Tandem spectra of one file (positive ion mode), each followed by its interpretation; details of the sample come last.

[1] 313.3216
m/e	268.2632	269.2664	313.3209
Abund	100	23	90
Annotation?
Precursor loses C2H7N to 268.2632. Likely N-[3-(dimethylamino)propyl]tetradecanamide, CCCCCCCCCCCCCC(=O)NCCCN(C)C or a close isomer (C19H40N2O, [M+H]+). It comes off at 531 s.
Structure candidates for C19H40N2O [M+H]+, most likely first: N-[3-(dimethylamino)propyl]tetradecanamide, CCCCCCCCCCCCCC(=O)NCCCN(C)C 0.81; none of these 0.19

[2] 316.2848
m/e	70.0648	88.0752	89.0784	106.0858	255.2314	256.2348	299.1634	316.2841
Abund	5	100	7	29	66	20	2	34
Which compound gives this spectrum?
Likely N,N-bis(2-hydroxyethyl)tetradecanamide, CCCCCCCCCCCCCC(=O)N(CCO)CCO or a close isomer (C18H37NO3, [M+H]+). It comes off at 535 s.
Structure candidates for C18H37NO3 [M+H]+, most likely first: N,N-bis(2-hydroxyethyl)tetradecanamide, CCCCCCCCCCCCCC(=O)N(CCO)CCO 0.71; none of these 0.29

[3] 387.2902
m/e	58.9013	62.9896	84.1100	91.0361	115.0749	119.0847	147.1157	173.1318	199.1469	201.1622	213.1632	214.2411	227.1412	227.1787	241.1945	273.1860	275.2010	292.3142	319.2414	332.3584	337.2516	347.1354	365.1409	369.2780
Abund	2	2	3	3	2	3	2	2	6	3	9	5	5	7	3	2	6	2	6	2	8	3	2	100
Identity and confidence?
Precursor loses H2O to 369.2780. Likely Cholic Acid, Methyl Ester, COC(=O)CCC(C)C1CCC2C3C(O)CC4CC(O)CCC4(C)C3CC(O)C12C or a close isomer (C25H42O5, [M+H-2H2O]+). It comes off at 529 s.
Structure candidates for C25H42O5 [M+H-2H2O]+, most likely first: Cholic Acid, Methyl Ester, COC(=O)CCC(C)C1CCC2C3C(O)CC4CC(O)CCC4(C)C3CC(O)C12C 0.46; Homocholic acid, CC(CCCC(=O)O)C1CCC2C3C(O)CC4CC(O)CCC4(C)C3CC(O)C12C 0.05; none of these 0.49

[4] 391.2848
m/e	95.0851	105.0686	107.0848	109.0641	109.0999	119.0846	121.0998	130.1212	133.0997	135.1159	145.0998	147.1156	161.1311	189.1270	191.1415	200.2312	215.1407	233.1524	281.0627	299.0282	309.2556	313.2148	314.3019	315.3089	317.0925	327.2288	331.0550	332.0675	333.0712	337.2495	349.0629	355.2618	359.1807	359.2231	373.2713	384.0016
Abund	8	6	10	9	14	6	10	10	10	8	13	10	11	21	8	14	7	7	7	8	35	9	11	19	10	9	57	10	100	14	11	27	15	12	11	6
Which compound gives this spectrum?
Precursor loses H2O to 373.2713, 2 H2O to 355.2618. Main product ions: 355.2618 C24H35O2+, 309.2556 C23H33+, 189.1270 C13H17O+. Ion formula C24H39O4+; adduct and structure open. It comes off at 506 s.

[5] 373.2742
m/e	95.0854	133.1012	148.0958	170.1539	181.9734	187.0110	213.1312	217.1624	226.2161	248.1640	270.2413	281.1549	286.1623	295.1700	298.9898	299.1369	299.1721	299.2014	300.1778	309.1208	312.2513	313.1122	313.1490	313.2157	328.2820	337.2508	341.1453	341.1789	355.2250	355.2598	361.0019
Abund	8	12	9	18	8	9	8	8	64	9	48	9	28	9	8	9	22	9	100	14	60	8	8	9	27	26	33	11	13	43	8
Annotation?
Precursor loses 2 H2O to 337.2508. Ion C24H37O3+, likely [M+H]+ of C24H36O3; structure open. It comes off at 506 s.

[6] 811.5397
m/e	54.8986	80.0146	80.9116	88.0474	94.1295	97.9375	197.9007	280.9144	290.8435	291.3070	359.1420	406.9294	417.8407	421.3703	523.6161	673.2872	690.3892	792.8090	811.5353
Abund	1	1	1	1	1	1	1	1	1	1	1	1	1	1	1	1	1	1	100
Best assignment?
Tentative composition C39H80NaO15+. Another ion of the same compound would help confirm this. It comes off at 508 s.

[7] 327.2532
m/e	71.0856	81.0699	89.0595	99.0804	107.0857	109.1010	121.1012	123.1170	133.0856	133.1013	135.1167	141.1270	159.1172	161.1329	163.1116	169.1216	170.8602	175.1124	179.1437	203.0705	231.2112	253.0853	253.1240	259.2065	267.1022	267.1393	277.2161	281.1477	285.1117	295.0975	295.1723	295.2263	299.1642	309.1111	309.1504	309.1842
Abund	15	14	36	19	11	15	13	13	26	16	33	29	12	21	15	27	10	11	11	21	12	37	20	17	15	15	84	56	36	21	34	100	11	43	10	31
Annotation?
Precursor loses CH4O to 295.2263. Tentative composition C19H35O4+. This scan alone may not settle the call. It comes off at 519 s.
Structure candidates for C19H34O4 [M+H]+, most likely first: methyl 9,12-dioxooctadecanoate, CCCCCCC(=O)CCC(=O)CCCCCCCC(=O)OC 0.08; methyl 8-(5-hexyl-3-oxooxolan-2-yl)octanoate, CCCCCCC1CC(=O)C(CCCCCCCC(=O)OC)O1 0.03; none of these 0.89

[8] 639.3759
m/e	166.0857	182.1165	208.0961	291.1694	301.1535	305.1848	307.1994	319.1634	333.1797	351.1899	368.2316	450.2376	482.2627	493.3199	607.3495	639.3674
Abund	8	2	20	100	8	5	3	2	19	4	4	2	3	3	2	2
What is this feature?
Tentative composition C35H51N4O7+. Another ion of the same compound would help confirm this. It comes off at 497 s.

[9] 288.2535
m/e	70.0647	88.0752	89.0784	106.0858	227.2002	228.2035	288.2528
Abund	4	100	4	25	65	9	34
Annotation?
Tentatively Lauryl diethanolamide, CCCCCCCCCCCC(=O)N(CCO)CCO or a related isomer (C16H33NO3, [M+H]+). Class: Fatty Acyls. It comes off at 512 s.
Structure candidates for C16H33NO3 [M+H]+, most likely first: Lauryl diethanolamide, CCCCCCCCCCCC(=O)N(CCO)CCO 0.61; 2-(2-hydroxyethylamino)ethyl dodecanoate, CCCCCCCCCCCC(=O)OCCNCCO 0.06; none of these 0.33

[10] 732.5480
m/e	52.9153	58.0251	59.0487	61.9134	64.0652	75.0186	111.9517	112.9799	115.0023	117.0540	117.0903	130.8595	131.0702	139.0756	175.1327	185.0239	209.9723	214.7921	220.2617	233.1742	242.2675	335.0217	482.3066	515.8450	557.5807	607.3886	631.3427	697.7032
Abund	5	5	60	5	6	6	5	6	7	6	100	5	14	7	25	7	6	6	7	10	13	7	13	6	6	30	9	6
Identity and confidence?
Main product ions: 175.1327 C9H19O3+, 117.0903 C6H13O2+, 59.0487 C3H7O+. Likely PPG (12), CC(O)COC(C)COC(C)COC(C)COC(C)COC(C)COC(C)COC(C)COC(C)COC(C)COC(C)COC(C)CO (C36H74O13, [M+NH4]+). It comes off at 539 s.
Structure candidates for C36H74O13 [M+NH4]+, most likely first: PPG (12), CC(O)COC(C)COC(C)COC(C)COC(C)COC(C)COC(C)COC(C)COC(C)COC(C)COC(C)COC(C)CO 0.83; none of these 0.17

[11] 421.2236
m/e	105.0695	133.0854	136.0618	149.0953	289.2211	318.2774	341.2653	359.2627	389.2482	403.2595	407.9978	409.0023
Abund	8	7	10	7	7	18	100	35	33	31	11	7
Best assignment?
Precursor loses SO3 to 341.2653. Ion formula C18H38NaO7S+; adduct and structure open. This scan alone may not settle the call. It comes off at 538 s.

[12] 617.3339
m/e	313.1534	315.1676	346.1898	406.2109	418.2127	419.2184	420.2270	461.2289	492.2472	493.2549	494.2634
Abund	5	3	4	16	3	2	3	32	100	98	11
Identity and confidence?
Ion C35H45N4O6+, likely [M+H]+ of C35H44N4O6; structure open. It comes off at 514 s.
Structure candidates for C35H44N4O6 [M+H]+, most likely first: CCC1=C(C)C(C=c2[nH]c(=Cc3[nH]c(CC4NC(=O)C(C)=C4CC)c(C)c3CCC(=O)OC)c(CCC(=O)OC)c2C)=NC1=O 0.30; CCC1=C(C)C(C=c2[nH]c(=Cc3[nH]c(CC4NC(=O)C(CC)=C4C)c(C)c3CCC(=O)OC)c(CCC(=O)OC)c2C)=NC1=O 0.06; CCC1=C(C)C(=O)N=C1C=c1[nH]c(=Cc2[nH]c(CC3NC(=O)C(C)=C3CC)c(C)c2CCC(=O)OC)c(CCC(=O)OC)c1C 0.04; none of these 0.60

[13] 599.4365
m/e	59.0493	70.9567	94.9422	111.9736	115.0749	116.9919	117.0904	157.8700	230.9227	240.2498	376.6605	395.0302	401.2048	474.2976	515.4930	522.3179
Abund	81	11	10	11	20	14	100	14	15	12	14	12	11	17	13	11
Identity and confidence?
Fragment formulas: 117.0904 C6H13O2+, 115.0749 C6H11O2+, 59.0493 C3H7O+. Likely PPG (10), CC(O)COC(C)COC(C)COC(C)COC(C)COC(C)COC(C)COC(C)COC(C)COC(C)CO (C30H62O11, [M+H]+). It comes off at 495 s.
Structure candidates for C30H62O11 [M+H]+, most likely first: PPG (10), CC(O)COC(C)COC(C)COC(C)COC(C)COC(C)COC(C)COC(C)COC(C)COC(C)CO 0.77; CC(O)COC(C)COC(C)COC(C)COC(C)COCC(C)OCC(C)OCC(C)OCC(C)OCC(C)O 0.19; none of these 0.04

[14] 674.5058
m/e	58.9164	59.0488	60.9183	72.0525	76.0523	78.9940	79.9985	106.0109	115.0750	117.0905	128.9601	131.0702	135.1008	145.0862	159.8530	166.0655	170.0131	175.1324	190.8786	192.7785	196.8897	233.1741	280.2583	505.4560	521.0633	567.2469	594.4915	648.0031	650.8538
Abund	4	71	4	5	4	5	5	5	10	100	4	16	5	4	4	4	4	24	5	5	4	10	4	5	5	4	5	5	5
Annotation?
Main product ions: 175.1324 C9H19O3+, 117.0905 C6H13O2+, 59.0488 C3H7O+. Likely PPG (11), CC(O)COC(C)COC(C)COC(C)COC(C)COC(C)COC(C)COC(C)COC(C)COC(C)COC(C)CO (C33H68O12, [M+NH4]+). It comes off at 520 s.
Structure candidates for C33H68O12 [M+NH4]+, most likely first: PPG (11), CC(O)COC(C)COC(C)COC(C)COC(C)COC(C)COC(C)COC(C)COC(C)COC(C)COC(C)CO 0.87; none of these 0.13

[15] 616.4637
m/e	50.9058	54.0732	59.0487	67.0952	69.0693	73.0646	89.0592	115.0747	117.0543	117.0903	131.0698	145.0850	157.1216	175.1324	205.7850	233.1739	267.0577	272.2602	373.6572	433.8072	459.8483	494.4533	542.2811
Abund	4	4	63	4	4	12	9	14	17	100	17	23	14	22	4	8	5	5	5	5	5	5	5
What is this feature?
Fragments: 145.0850 C7H13O3+, 117.0903 C6H13O2+, 59.0487 C3H7O+. [M+NH4]+ of C30H62O11; best candidate, uncertain: PPG (10), CC(O)COC(C)COC(C)COC(C)COC(C)COC(C)COC(C)COC(C)COC(C)COC(C)CO. Class: Organooxygen compounds. It comes off at 498 s.
Structure candidates for C30H62O11 [M+NH4]+, most likely first: PPG (10), CC(O)COC(C)COC(C)COC(C)COC(C)COC(C)COC(C)COC(C)COC(C)COC(C)CO 0.51; none of these 0.49

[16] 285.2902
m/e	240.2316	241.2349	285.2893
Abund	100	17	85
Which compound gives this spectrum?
Precursor loses C2H7N to 240.2316. Ion C17H37N2O+, likely [M+H]+ of C17H36N2O; structure open. It comes off at 499 s.
Structure candidates for C17H36N2O [M+H]+, most likely first: N-[3-(Dimethylamino)propyl]dodecanamide, CCCCCCCCCCCC(=O)NCCCN(C)C 0.30; N-[2-(dimethylamino)ethyl]tridecanamide, CCCCCCCCCCCCC(=O)NCCN(C)C 0.07; N-[3-(ethylamino)propyl]dodecanamide, CCCCCCCCCCCC(=O)NCCCNCC 0.05; none of these 0.58

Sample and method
Source given for the study: environmental samples
Acquired on: LTQ Orbitrap Elite
Material: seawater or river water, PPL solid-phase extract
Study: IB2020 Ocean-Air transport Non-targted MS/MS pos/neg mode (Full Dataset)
